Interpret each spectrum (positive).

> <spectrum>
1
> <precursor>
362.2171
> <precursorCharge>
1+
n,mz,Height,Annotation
1,99.0440,1000,C5H7O2+
2,97.0647,756,C6H9O+
3,113.0598,548,C6H9O2+
4,115.0753,297,C6H11O2+
5,101.0597,291,C5H9O2+
6,123.0802,282,C8H11O+
7,131.0702,205,C6H11O3+
8,111.0799,199,C7H11O+
9,119.0857,194,C9H11+
10,95.0850,178,C7H11+
11,121.1014,177,C9H13+
12,109.0646,160,C7H9O+
13,135.1177,136,C10H15+
14,157.0861,134,C8H13O3+
15,137.0959,134,C9H13O+
16,127.1118,122,C8H15O+
17,230.8449,117,
18,163.1467,115,
19,224.9419,112,
20,318.1274,112,
21,147.1934,110,
22,300.7915,107,
Assignment: Tentative composition C17H32NO7+. RT = 438 s

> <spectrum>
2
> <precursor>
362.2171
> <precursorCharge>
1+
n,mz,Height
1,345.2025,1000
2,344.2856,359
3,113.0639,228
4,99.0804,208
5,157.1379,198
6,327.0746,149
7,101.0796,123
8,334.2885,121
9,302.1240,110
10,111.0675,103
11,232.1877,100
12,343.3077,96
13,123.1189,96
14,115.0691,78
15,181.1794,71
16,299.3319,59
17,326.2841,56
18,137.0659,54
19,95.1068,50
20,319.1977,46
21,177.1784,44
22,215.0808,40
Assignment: Tentative composition C17H32NO7+. A better scan would help confirm this. Much of the strong signal is not assigned to this ion. RT = 439 s

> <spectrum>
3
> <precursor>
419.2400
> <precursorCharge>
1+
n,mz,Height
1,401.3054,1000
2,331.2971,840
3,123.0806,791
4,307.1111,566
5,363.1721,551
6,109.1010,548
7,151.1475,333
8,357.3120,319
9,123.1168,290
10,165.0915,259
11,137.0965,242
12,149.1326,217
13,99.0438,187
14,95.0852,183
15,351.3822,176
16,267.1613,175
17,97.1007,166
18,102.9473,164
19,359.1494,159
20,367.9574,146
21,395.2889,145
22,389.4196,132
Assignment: Low-mass fragments fit 165.0915 C10H13O2+, 151.1475 C11H19+, 149.1326 C11H17+, 137.0965 C9H13O+, 123.1168 C9H15+, 123.0806 C8H11O+, 109.1010 C8H13+, 99.0438 C5H7O2+, 97.1007 C7H13+, 95.0852 C7H11+. RT = 439 s

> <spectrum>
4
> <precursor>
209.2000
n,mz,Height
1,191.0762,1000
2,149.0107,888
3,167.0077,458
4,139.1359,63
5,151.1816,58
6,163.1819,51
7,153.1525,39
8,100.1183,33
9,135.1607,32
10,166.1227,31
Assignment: Reads as siloxane background ion. A better scan would help confirm this. RT = 440 s

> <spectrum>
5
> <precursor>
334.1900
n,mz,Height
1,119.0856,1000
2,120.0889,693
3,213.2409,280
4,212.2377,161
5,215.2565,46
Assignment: Low-mass fragments fit 119.0856 C9H11+. RT = 441 s

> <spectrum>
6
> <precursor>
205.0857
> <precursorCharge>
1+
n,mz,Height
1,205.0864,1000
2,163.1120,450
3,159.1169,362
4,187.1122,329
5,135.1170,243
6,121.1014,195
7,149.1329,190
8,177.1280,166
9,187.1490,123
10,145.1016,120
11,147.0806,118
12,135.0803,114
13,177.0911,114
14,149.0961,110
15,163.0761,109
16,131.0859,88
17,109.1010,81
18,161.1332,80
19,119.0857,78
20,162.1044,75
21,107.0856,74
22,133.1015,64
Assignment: Tentative composition C12H13O3+. A better scan would help confirm this. RT = 442 s

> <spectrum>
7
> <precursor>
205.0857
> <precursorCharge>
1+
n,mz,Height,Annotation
1,149.0235,1000,C8H5O3+ loss of C4H8
2,163.1677,179,
3,145.1077,146,
4,177.1258,138,
5,121.0467,80,
6,161.1380,79,
7,147.1510,65,
8,109.1161,36,
9,188.1788,34,
Assignment: Tentative composition C12H13O3+. A better scan would help confirm this. RT = 442 s

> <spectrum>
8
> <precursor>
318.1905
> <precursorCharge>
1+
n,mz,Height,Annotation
1,99.0439,1000,C5H7O2+
2,97.0646,430,C6H9O+
3,157.0860,426,C8H13O3+ loss of C7H15NO3
4,115.0754,297,C6H11O2+
5,101.0596,137,C5H9O2+
6,113.0597,103,C6H9O2+
7,95.0855,91,C7H11+
8,123.0805,84,C8H11O+ loss of C7H17NO5
9,141.0910,67,C8H13O2+ loss of C7H15NO4
10,127.0750,59,C7H11O2+ loss of C8H17NO4
11,137.0965,55,C9H13O+ loss of C6H15NO5
12,125.0593,52,C7H9O2+ loss of C8H19NO4
13,145.0502,49,C6H9O4+ loss of C9H19NO2
14,109.0651,45,C7H9O+
15,169.0863,43,C9H13O3+ loss of C6H15NO3
16,111.0803,43,C7H11O+
17,111.0447,40,C6H7O2+
18,109.1015,39,
19,203.0921,39,
20,142.0988,38,
21,121.1006,33,
22,155.0698,30,
Assignment: Likely formula C15H24O6 ([M+NH4]+, ion C15H28NO6+). RT = 442 s.
Possible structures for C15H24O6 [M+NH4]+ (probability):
  CC=COC1C(C2COC(C)(C)O2)OC2OC(C)(C)OC21, p=11%
  not listed, p=89%

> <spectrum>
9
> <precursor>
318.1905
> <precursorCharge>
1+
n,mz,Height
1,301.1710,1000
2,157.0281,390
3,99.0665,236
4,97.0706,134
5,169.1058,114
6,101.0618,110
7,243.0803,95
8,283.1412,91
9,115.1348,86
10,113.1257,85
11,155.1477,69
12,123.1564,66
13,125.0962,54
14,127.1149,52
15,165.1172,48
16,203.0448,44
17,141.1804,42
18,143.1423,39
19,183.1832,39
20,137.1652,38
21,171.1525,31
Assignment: Tentative composition C15H28NO6+. A better scan would help confirm this. Much of the strong signal is not assigned to this ion. RT = 443 s

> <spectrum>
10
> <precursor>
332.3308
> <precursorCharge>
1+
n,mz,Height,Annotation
1,332.3315,1000,C23H42N+ precursor
2,119.0855,775,C9H11+
3,212.2374,220,C14H30N+ loss of C9H12
4,214.2532,35,C14H32N+ loss of C9H10
Assignment: [M]+ of C23H42N; probably dodecyl-[(4-ethylphenyl)methyl]-dimethylazanium, CCCCCCCCCCCC[N+](C)(C)Cc1ccc(CC)cc1 or a near isomer. Class: Benzene and substituted derivatives. RT = 444 s.
Possible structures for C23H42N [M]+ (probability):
  dodecyl-[(4-ethylphenyl)methyl]-dimethylazanium, CCCCCCCCCCCC[N+](C)(C)Cc1ccc(CC)cc1, p=72%
  not listed, p=28%

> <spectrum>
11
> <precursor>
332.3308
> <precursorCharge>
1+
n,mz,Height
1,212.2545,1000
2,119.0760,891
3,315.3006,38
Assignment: Tentative composition C23H42N+. A better scan would help confirm this. Much of the strong signal is not assigned to this ion. RT = 444 s

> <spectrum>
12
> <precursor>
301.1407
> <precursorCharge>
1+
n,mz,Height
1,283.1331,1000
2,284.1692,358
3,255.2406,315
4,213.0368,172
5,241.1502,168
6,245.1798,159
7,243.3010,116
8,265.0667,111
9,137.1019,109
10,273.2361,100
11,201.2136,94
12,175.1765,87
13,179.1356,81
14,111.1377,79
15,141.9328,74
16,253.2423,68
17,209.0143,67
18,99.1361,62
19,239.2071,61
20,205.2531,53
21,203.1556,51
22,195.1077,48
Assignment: The ion is C16H22NaO4+. This ion alone may not settle the call. Much of the strong signal is not assigned to this ion. RT = 445 s

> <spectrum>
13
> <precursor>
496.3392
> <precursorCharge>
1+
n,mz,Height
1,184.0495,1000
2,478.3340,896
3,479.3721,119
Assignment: The ion is C24H51NO7P+. A better scan would help confirm this. RT = 446 s

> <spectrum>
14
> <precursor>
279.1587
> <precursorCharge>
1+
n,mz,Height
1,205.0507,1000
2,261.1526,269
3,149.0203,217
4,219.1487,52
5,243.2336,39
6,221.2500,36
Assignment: The ion is C16H23O4+. A better scan would help confirm this. Much of the strong signal is not assigned to this ion. RT = 448 s

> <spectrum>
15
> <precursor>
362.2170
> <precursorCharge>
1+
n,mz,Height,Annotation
1,99.0439,1000,C5H7O2+
2,97.0645,863,C6H9O+
3,113.0594,612,C6H9O2+
4,119.0852,438,C9H11+
5,101.0596,405,C5H9O2+
6,115.0755,381,C6H11O2+
7,123.0807,360,C8H11O+
8,137.0970,285,C9H13O+
9,157.0862,268,C8H13O3+
10,120.0897,245,
11,131.0703,236,C6H11O3+
12,111.0804,211,C7H11O+
13,141.0907,187,C8H13O2+
14,109.1007,178,C8H13+
15,123.1184,165,
16,184.2167,146,
17,95.0852,145,C7H11+
18,329.1952,139,
19,153.0527,135,
20,162.8856,119,
21,306.1960,116,
22,199.1784,116,
Assignment: Tentative composition C17H32NO7+. RT = 449 s

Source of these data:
Sample origin: Homo sapiens
Mass spectrometer: LTQ Orbitrap Velos
Study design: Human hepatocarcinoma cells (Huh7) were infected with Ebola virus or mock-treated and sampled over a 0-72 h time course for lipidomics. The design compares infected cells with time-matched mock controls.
This injection: extract: chloroform/methanol lipid phase (MPLEx); material: hepatocarcinoma cell line cells; time: 0 h; treatment: Ebola virus infection; method: lipidomics LC-MS/MS positive mode, LTQ Orbitrap Velos
Data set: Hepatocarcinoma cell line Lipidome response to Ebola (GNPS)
